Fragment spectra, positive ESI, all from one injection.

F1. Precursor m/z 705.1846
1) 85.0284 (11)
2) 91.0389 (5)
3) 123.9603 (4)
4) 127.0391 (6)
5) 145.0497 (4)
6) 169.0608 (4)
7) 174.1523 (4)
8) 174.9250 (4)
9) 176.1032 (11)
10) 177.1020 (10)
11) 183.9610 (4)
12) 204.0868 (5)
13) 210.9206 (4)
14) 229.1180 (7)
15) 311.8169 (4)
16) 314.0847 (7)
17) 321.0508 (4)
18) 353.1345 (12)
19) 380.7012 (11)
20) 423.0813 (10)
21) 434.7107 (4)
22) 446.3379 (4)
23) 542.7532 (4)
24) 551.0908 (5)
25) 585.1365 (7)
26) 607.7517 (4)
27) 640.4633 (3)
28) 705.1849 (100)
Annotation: Formula candidates: C31H36BrF2N6O6+, score 0.88. The first would be C31H35BrF2N6O6 as [M+H]+. If C31H36BrF2N6O6+: main product ions: 585.1365 C27H30BrN4O6+, 229.1180 C10H17N2O4+, 210.9206 C5H2BrF2O2+, 204.0868 C8H14NO5+, 183.9610 C3H7BrNO3+, 177.1020 C10H13N2O+, 176.1032 C6H14N3O3+, 169.0608 C7H9N2O3+, 145.0497 C6H9O4+, 127.0391 C6H7O3+, 91.0389 C3H7O3+, 85.0284 C4H5O2+. CE 20.

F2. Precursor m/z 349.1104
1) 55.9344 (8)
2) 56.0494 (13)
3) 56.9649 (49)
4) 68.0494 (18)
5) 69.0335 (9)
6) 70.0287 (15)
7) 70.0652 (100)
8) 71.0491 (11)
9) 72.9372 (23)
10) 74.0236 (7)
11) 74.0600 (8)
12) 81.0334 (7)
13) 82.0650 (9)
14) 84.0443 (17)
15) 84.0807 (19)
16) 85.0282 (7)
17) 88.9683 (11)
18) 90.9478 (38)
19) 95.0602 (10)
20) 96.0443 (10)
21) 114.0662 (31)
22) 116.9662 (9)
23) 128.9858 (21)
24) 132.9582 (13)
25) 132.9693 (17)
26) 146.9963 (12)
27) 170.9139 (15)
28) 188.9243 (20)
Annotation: By mass alone: 114.0662 C4H8N3O+, 96.0443 C5H6NO+, 95.0602 C5H7N2+, 85.0282 C4H5O2+, 84.0807 C5H10N+, 84.0443 C4H6NO+, 82.0650 C5H8N+, 81.0334 C5H5O+, 74.0600 C3H8NO+, 74.0236 C2H4NO2+, 71.0491 C4H7O+, 70.0652 C4H8N+, 70.0287 C3H4NO+, 69.0335 C4H5O+, 68.0494 C4H6N+, 56.0494 C3H6N+. Often a marker: 84.0807 (lysine or pipecolate immonium), 84.0443 (glutamate or glutamine fragment), 70.0652 (proline immonium); isomers are possible. CE 80.

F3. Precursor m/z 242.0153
1) 73.0286 (7) = C3H5O2+
2) 74.0061 (60) = C2H4NS+
3) 74.9901 (3)
4) 78.9673 (100) = CH3S2+
5) 90.9673 (53) = C2H3S2+
6) 92.0167 (4) = C2H6NOS+
7) 106.9622 (3)
8) 109.0763 (4)
9) 110.0715 (9)
10) 120.0116 (64) = C3H6NO2S+
11) 134.9572 (6) = C3H3O2S2+
Annotation: Tentatively 3-Mercaptolactate-cysteine disulfide, NC(CSSCC(O)C(=O)O)C(=O)O or a related isomer (C6H11NO5S2, [M+H]+). Likely class: Carboxylic acids and derivatives. (p = 0.51). CE 40.
Candidates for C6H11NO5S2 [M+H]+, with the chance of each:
- 3-Mercaptolactate-cysteine disulfide, NC(CSSCC(O)C(=O)O)C(=O)O (41%)
- something else (59%)

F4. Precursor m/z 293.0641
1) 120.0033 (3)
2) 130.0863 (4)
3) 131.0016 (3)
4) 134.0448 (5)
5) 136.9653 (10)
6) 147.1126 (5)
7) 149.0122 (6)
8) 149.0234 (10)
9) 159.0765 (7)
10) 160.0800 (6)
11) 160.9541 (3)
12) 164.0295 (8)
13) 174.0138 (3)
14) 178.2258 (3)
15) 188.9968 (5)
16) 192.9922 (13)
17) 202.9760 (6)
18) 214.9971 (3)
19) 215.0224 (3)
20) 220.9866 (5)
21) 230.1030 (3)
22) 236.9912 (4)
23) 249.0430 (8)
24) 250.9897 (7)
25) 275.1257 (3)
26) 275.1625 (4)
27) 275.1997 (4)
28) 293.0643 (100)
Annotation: By mass alone: 159.0765 C6H11N2O3+, 130.0863 C6H12NO2+. CE 20.

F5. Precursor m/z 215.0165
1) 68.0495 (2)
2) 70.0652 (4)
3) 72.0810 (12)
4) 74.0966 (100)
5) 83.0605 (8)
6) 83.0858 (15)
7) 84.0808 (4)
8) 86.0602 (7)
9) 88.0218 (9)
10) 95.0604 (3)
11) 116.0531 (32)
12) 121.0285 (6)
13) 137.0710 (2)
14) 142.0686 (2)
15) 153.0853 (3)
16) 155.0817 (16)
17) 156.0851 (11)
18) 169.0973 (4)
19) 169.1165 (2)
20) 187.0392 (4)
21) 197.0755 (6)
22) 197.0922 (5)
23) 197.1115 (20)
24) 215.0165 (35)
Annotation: Best ion formula, uncertain: C6H8NaO7+. This spectrum alone may not be enough to confirm it. Some main peaks are unassigned, so the spectrum may be mixed. CE 25.

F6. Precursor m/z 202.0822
1) 114.0664 (100) = C4H8N3O+ (loss of C3H4O3)
2) 184.1238 (2)
3) 202.0825 (18) = C7H12N3O4+ (precursor)
Annotation: C7H12N3O4+; most likely C7H11N3O4 as [M+H]+. No structure assigned. (p = 0.78). CE 20.

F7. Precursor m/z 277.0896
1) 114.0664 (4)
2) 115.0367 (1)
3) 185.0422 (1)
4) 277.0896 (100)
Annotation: Best ion formula, uncertain: C9H18NaO8+. CE 20.

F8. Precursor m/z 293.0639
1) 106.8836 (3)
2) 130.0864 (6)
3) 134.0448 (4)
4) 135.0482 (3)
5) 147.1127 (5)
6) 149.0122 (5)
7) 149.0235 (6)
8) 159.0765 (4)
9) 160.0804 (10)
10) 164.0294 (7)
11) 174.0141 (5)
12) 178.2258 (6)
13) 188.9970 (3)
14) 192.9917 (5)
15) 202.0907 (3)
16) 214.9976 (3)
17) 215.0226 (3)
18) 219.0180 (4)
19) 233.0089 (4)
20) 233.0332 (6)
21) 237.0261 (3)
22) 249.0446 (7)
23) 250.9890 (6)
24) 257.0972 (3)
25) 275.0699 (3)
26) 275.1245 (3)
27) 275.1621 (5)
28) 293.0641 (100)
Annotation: By mass alone: 159.0765 C6H11N2O3+, 130.0864 C6H12NO2+. CE 20.

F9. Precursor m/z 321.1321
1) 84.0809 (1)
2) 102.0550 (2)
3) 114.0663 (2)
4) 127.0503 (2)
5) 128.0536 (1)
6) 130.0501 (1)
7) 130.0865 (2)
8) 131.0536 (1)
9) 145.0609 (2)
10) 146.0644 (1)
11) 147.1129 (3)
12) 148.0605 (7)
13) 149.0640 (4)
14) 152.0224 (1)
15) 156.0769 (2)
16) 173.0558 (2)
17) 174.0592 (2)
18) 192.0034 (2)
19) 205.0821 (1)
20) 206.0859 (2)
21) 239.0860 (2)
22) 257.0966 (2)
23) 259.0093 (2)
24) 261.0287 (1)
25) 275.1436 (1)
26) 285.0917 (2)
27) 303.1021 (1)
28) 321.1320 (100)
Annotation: By mass alone: 173.0558 C6H9N2O4+, 156.0769 C6H10N3O2+, 148.0605 C5H10NO4+, 147.1129 C6H15N2O2+, 145.0609 C5H9N2O3+, 130.0865 C6H12NO2+, 130.0501 C5H8NO3+, 127.0503 C5H7N2O2+, 114.0663 C4H8N3O+, 102.0550 C4H8NO2+, 84.0809 C5H10N+. Often a marker: 84.0809 (lysine or pipecolate immonium); isomers are possible. CE 20.

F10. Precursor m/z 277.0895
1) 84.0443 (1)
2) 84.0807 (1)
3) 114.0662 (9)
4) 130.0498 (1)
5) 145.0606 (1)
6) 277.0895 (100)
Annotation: Ion formula C9H18NaO8+; adduct and structure open. This scan alone may not settle the call. CE 25.

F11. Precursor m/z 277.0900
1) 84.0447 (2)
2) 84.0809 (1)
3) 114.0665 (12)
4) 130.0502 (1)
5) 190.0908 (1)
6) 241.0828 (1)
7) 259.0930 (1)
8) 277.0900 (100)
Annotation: Ion formula C9H18NaO8+; adduct and structure open. This scan alone may not settle the call. CE 25.

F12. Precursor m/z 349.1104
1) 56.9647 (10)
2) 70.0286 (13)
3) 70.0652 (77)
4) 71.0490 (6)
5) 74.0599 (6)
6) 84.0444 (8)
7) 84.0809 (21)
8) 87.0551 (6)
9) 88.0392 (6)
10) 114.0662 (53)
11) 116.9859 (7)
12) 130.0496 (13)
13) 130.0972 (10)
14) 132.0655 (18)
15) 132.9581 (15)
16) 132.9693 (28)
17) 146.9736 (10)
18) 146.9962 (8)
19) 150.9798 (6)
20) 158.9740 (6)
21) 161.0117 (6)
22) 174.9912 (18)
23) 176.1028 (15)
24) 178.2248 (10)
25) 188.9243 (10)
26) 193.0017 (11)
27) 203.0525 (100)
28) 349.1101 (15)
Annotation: Mass differences fit C6H10O4 to 203.0525. By mass alone: 132.0655 C5H10NO3+, 130.0496 C5H8NO3+, 114.0662 C4H8N3O+, 88.0392 C3H6NO2+, 87.0551 C3H7N2O+, 84.0809 C5H10N+, 84.0444 C4H6NO+, 74.0599 C3H8NO+, 71.0490 C4H7O+, 70.0652 C4H8N+, 70.0286 C3H4NO+. Often a marker: 84.0809 (lysine or pipecolate immonium), 70.0652 (proline immonium); isomers are possible. CE 50.

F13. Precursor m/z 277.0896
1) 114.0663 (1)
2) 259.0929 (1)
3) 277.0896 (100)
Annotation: Ion formula C9H18NaO8+; adduct and structure open. This scan alone may not settle the call. CE 10.

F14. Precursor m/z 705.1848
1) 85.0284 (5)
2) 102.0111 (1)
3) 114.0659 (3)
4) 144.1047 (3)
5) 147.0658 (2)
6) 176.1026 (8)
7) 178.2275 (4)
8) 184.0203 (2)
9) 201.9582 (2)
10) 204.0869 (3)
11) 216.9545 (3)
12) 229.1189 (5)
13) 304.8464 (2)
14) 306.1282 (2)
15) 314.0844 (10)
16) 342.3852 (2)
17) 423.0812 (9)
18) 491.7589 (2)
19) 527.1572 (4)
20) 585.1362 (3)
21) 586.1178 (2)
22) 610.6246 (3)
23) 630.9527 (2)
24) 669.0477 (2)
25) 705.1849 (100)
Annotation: By mass alone: 147.0658 C6H11O4+, 114.0659 C4H8N3O+, 85.0284 C4H5O2+. CE 20.

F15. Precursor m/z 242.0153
1) 55.0180 (3)
2) 73.0286 (8) = C3H5O2+
3) 74.0061 (79) = C2H4NS+
4) 78.9673 (100) = CH3S2+
5) 88.9516 (4)
6) 90.9673 (32) = C2H3S2+
7) 92.0166 (4)
8) 109.0762 (3)
9) 110.0714 (6)
10) 120.0115 (33) = C3H6NO2S+
Annotation: Tentatively 3-Mercaptolactate-cysteine disulfide, NC(CSSCC(O)C(=O)O)C(=O)O or a related isomer (C6H11NO5S2, [M+H]+). Likely class: Carboxylic acids and derivatives. (p = 0.51). CE 50.
Candidates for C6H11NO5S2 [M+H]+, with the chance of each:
- 3-Mercaptolactate-cysteine disulfide, NC(CSSCC(O)C(=O)O)C(=O)O (41%)
- something else (59%)

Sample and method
Species named by the depositors: Homo sapiens
Project: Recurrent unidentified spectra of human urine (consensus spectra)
